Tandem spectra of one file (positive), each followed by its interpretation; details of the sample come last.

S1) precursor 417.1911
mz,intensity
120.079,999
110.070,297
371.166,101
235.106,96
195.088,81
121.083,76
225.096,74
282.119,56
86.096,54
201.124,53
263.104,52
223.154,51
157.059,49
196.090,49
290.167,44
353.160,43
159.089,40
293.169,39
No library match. Formula: undetermined. Fragments with one fitting formula: 120.079 C8H10N+, 110.070 C5H8N3+, 86.096 C5H12N+. Possible markers: 120.079 (phenylalanine immonium), 110.070 (histidine immonium). Retention 169 s.

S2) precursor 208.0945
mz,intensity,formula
120.079,999,C8H10N+ phenylalanine immonium
103.053,686,C8H7+ loss of C3H7NO3
91.053,158,C7H7+ benzyl/tropylium
121.082,62,
93.069,58,C7H9+ loss of C4H5NO3
79.053,50,C6H7+ loss of C5H7NO3
77.038,50,C6H5+ phenyl
107.048,35,
104.058,29,
148.075,28,
115.054,27,
[M+H]+ of C11H13NO3, probably N-acetylphenylalanine, CC(=O)NC(Cc1ccccc1)C(=O)O. Class: Carboxylic acids and derivatives. Retention 181 s.
Ranked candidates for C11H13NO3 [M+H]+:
N-acetylphenylalanine, CC(=O)NC(Cc1ccccc1)C(=O)O: 0.77
2-acetamido-2-cyclohepta-2,4,6-trien-1-ylacetic acid, CC(=O)NC(C(=O)O)C1C=CC=CC=C1: 0.05
other: 0.18

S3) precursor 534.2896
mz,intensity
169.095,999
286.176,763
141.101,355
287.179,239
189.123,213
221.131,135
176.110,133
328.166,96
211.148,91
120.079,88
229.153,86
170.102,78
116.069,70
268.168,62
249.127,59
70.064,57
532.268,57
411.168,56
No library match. Formula: undetermined. Fragments with one fitting formula: 120.079 C8H10N+, 116.069 C5H10NO2+, 70.064 C4H8N+. Retention 185 s.

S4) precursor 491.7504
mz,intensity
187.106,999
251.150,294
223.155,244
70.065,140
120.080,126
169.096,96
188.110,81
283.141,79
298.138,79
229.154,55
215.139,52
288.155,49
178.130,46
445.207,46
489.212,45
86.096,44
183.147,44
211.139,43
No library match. Formula: undetermined. Fragments with one fitting formula: 120.080 C8H10N+, 70.065 C4H8N+. Retention 192 s.

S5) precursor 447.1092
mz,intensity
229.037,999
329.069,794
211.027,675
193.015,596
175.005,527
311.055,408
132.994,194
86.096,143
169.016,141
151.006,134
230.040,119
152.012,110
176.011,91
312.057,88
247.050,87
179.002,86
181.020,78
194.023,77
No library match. Formula: undetermined. Fragments with one fitting formula: 86.096 C5H12N+. Retention 194 s.

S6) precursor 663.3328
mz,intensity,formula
286.175,999,
249.122,232,C13H17N2O3+
169.098,220,
387.223,184,
277.118,173,
287.177,141,
141.100,126,
360.155,123,
252.134,120,
189.122,87,C8H17N2O3+
232.088,74,
378.166,71,C23H24NO4+
181.020,70,
369.209,66,
525.284,64,
70.064,49,C4H8N+
259.110,49,
388.217,46,
Ion C31H47N6O10+, likely [M+H]+ of C31H46N6O10; structure open. Class: Polypeptides. Retention 194 s.
Ranked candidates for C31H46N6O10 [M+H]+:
CC(NC(=O)C1CCCN1C(=O)C(NC(=O)C(Cc1ccccc1)NC(=O)C(N)CCC(=O)O)C(C)O)C(=O)NC(C(=O)O)C(C)C (in silico): 0.19
other: 0.81

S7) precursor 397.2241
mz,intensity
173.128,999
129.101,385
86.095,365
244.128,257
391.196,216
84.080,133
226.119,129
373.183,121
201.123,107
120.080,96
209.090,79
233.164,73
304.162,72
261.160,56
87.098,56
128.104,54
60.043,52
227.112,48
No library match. Formula: undetermined. Fragments with one fitting formula: 120.080 C8H10N+, 86.095 C5H12N+, 84.080 C5H10N+, 60.043 C2H6NO+. Possible markers: 86.095 (leucine or isoleucine immonium). Retention 202 s.

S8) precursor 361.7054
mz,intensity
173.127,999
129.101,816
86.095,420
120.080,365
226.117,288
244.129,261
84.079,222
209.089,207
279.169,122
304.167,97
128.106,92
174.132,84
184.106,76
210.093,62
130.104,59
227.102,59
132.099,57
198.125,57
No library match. Formula: undetermined. Fragments with one fitting formula: 120.080 C8H10N+, 86.095 C5H12N+, 84.079 C5H10N+. Possible markers: 120.080 (phenylalanine immonium), 86.095 (leucine or isoleucine immonium), 84.079 (lysine or pipecolate immonium). Retention 205 s.

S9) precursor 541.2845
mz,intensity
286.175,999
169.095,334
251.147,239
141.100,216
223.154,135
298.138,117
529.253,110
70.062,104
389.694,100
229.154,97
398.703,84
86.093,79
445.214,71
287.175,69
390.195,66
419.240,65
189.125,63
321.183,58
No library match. Formula: undetermined. Retention 208 s.

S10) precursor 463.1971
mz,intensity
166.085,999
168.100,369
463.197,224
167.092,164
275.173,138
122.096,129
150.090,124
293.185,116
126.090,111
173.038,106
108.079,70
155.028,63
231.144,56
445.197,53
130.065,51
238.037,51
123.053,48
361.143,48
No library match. Formula: undetermined. Fragments with one fitting formula: 150.090 C9H12NO+, 130.065 C9H8N+, 122.096 C8H12N+. Retention 223 s.

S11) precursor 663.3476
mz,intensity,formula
302.147,999,C16H20N3O3+
303.152,253,
136.075,173,C8H10NO+
345.179,115,
237.121,75,C12H17N2O3+
466.219,74,C27H32NO6+ loss of C8H15N5O
70.065,70,C4H8N+
199.141,70,
261.123,61,
188.070,54,C11H10NO2+
626.330,49,
622.031,48,
409.674,44,
518.245,42,
175.118,41,C6H15N4O2+
359.180,39,
304.145,39,
240.132,35,
[M+H]+ of C35H46N6O7; probably Tynorphin, CC(C)C(N)C(=O)NC(C(=O)NC(Cc1ccc(O)cc1)C(=O)N1CCCC1C(=O)NC(Cc1c[nH]c2ccccc12)C(=O)O)C(C)C or a near isomer. Class: Polypeptides. Retention 225 s.
Ranked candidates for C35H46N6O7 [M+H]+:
Tynorphin, CC(C)C(N)C(=O)NC(C(=O)NC(Cc1ccc(O)cc1)C(=O)N1CCCC1C(=O)NC(Cc1c[nH]c2ccccc12)C(=O)O)C(C)C: 0.72
other: 0.28

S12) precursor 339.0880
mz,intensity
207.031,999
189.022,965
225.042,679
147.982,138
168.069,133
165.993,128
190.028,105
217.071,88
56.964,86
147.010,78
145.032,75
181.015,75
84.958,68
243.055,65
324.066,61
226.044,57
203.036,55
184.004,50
Reads as siloxane background ion. Retention 236 s.

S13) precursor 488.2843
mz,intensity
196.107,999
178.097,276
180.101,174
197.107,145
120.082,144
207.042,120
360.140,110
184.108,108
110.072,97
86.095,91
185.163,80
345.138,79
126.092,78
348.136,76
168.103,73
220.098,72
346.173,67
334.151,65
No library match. Formula: undetermined. Fragments with one fitting formula: 86.095 C5H12N+. Retention 238 s.

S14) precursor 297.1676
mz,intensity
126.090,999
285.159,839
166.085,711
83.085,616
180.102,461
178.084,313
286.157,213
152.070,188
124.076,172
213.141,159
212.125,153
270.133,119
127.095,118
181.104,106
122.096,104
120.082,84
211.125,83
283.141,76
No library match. Formula: undetermined. Fragments with one fitting formula: 122.096 C8H12N+, 83.085 C6H11+. Retention 249 s.

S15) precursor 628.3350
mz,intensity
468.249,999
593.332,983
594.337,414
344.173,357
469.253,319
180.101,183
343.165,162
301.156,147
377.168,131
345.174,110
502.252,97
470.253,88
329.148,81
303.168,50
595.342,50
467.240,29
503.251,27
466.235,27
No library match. Candidate ion formulas, none certain: C35H51NO7P+, score 0.24. Retention 253 s.

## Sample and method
Organism or sample type: Homo sapiens
Instrument: maXis
Preparation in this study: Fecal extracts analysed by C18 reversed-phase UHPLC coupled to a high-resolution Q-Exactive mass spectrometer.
Material: feces
Clinical group: ulcerative colitis
Project: IBD Severity Part 2 Human Samples
